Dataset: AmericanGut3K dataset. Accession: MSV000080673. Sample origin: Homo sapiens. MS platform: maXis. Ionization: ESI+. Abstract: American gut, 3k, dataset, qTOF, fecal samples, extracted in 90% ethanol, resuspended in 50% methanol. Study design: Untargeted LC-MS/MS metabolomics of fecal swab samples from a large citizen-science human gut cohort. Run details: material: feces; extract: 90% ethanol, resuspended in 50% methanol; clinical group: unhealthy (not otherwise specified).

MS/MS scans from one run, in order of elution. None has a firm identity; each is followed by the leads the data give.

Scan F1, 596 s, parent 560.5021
83.0854,0.050[C6H11+] 97.0993,0.043[C7H13+] 111.1156,0.039[C8H15+] 121.0982,0.065 145.1091,0.043 165.0919,0.068 165.1262,0.057[C11H17O+] 167.1420,0.046[C11H19O+] 175.1504,0.069 211.1721,0.046 221.2379,0.044 247.1561,0.047 259.9691,0.062 263.2397,0.097 264.2672,0.732[C18H34N+] 265.2697,0.125 279.2329,0.044 282.2793,0.129[C18H36NO+] 512.4534,0.044 546.5312,0.294 558.4545,0.290 560.5029,1.000[precursor]
What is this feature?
Probably Cer 36:4;O2, C36H65NO3, as [M+H]+. (p = 0.74)

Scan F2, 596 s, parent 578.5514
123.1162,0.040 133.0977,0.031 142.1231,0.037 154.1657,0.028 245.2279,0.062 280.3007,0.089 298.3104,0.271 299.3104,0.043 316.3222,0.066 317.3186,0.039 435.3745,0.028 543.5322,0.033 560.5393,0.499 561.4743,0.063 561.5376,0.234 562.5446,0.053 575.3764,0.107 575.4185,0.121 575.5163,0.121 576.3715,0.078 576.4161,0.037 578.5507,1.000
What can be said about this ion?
Ion formula probably C37H72NO3+. This scan alone may not settle the call.

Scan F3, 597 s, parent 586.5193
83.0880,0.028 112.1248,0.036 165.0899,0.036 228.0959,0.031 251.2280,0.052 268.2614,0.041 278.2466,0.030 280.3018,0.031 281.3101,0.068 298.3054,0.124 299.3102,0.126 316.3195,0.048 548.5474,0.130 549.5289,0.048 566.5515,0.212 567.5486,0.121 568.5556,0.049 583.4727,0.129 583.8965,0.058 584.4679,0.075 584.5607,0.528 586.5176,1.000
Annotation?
Ion formula probably C38H68NO3+. This scan alone may not settle the call. Much of the strong signal is not assigned to this ion.

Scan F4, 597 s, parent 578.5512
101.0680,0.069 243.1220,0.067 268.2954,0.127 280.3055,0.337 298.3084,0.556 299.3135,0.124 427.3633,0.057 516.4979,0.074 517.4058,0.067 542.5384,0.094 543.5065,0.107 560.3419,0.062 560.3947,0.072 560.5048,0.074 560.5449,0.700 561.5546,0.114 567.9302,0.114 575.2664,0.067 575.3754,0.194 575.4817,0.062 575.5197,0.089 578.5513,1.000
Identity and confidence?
Ion formula probably C37H72NO3+. This scan alone may not settle the call.

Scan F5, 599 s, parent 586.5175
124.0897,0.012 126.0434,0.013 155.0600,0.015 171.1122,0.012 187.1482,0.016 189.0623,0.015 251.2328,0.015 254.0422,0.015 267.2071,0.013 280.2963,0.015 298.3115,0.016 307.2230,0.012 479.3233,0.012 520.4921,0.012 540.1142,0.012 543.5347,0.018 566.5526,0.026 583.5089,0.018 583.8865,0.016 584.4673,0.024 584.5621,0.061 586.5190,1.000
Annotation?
Ion formula probably C38H68NO3+. This scan alone may not settle the call.

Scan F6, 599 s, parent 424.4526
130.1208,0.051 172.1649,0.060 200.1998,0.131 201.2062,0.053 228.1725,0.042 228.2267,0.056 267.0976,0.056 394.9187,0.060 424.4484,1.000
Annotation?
Ion formula probably C28H58NO+. This scan alone may not settle the call.

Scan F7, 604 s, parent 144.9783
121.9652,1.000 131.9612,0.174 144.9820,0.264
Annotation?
Likely inorganic or metal-containing ion. This scan alone may not settle the call. (p = 0.59)

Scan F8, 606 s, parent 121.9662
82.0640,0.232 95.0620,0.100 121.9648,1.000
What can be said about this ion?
Likely inorganic or metal-containing ion. This scan alone may not settle the call. (p = 0.73)

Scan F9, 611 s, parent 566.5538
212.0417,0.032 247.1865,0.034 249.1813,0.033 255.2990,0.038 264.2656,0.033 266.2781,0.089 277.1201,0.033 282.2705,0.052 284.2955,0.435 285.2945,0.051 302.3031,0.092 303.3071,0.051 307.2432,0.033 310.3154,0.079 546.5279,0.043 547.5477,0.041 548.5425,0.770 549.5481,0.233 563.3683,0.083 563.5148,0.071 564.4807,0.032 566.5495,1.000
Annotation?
Composition C36H72NO3+; not identified further. This scan alone may not settle the call.

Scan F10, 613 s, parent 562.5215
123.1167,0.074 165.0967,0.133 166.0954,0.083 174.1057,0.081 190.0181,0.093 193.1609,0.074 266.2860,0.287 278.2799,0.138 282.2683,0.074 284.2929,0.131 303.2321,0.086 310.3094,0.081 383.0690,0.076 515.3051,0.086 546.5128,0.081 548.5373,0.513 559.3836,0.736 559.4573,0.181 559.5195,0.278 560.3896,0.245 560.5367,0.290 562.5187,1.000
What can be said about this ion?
Ion formula probably C36H68NO3+. This scan alone may not settle the call.

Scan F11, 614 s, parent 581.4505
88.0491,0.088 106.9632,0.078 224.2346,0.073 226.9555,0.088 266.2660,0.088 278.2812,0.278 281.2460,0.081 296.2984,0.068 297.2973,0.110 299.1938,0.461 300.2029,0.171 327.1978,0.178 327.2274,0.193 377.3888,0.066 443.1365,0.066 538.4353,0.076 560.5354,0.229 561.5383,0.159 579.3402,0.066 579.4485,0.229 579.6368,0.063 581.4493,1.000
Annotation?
Ion formula probably C36H62NaO4+. This scan alone may not settle the call.

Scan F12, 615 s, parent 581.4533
81.0316,0.022[C3H6NaO+] 88.0463,0.035 159.1159,0.025[C12H15+] 163.1481,0.035[C12H19+] 200.1238,0.033 248.1814,0.024 278.2833,0.034 299.1942,0.278[C18H28NaO2+] 324.1619,0.023 327.1847,0.036 327.2278,0.338 328.2282,0.120 403.2300,0.031 403.4135,0.027 557.6337,0.042 560.5285,0.036 560.5698,0.034 561.5452,0.067 578.4631,0.033 579.0406,0.031 579.4418,0.035 581.4547,1.000[precursor]
Which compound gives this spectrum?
Ion formula probably C36H62NaO4+. This scan alone may not settle the call. (p = 0.73).
Chance of each structure for C36H62O4 [M+Na]+: CCCCCC=CCC=CCC=CCC=CCCCC(=O)OC(CCCCCCCCCCCCC)CC(=O)O, p=5%; CCCCCC=CCC=CCC=CCC=CCCCC(=O)OC(CCCCCCCCCCCCCC)C(=O)O, p=5%; CCCCCC=CCC=CCC=CCC=CCCCC(=O)OC(CCCCCCCC)CCCCCCC(=O)O, p=4%; CCCCCC=CCC=CCC=CCC=CCCCC(=O)OC(CCCCCCCCC)CCCCCC(=O)O, p=3%; CCCCCC=CCC=CCC=CCC=CCCCC(=O)OC(CCCCC)CCCCCCCCCC(=O)O, p=3%; other, p=80%

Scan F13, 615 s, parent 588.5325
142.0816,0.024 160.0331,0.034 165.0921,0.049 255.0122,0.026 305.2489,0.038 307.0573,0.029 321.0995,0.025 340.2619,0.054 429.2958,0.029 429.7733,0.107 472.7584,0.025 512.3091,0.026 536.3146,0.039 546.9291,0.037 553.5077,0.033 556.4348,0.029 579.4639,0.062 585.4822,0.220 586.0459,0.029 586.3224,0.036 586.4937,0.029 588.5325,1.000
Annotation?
Composition C36H71NNaO3+; not identified further. This ion alone may not settle the call.

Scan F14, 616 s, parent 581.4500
81.0671,0.021 89.0600,0.020 164.1505,0.017 165.0949,0.020 179.1374,0.018 203.1042,0.017 231.8634,0.024 278.2835,0.033 283.2590,0.016 296.3069,0.018 299.1967,0.195 299.2731,0.024[C22H35+] 300.2008,0.050 303.2463,0.018 312.3298,0.020 327.2260,0.155[C20H32NaO2+] 328.2315,0.044 453.0039,0.018 560.4008,0.019 560.5328,0.016 579.4051,0.026 581.4518,1.000[precursor]
What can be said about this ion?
Ion formula probably C36H62NaO4+. This scan alone may not settle the call. (p = 0.72).
Chance of each structure for C36H62O4 [M+Na]+: CCCCCC=CCC=CCC=CCC=CCCCC(=O)OC(CCCCCCCCCCCCC)CC(=O)O, p=5%; CCCCCC=CCC=CCC=CCC=CCCCC(=O)OC(CCCCCCCCCCCCCC)C(=O)O, p=5%; CCCCCC=CCC=CCC=CCC=CCCCC(=O)OC(CCCCCCCC)CCCCCCC(=O)O, p=4%; CCCCCC=CCC=CCC=CCC=CCCCC(=O)OC(CCCCCCCCC)CCCCCC(=O)O, p=3%; CCCCCC=CCC=CCC=CCC=CCCCC(=O)OC(CCCCC)CCCCCCCCCC(=O)O, p=3%; other, p=80%

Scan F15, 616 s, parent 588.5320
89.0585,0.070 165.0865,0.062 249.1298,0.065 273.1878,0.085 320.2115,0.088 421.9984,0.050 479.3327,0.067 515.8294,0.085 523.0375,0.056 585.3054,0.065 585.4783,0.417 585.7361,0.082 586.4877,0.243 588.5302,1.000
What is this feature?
Composition C36H71NNaO3+; not identified further. This ion alone may not settle the call.
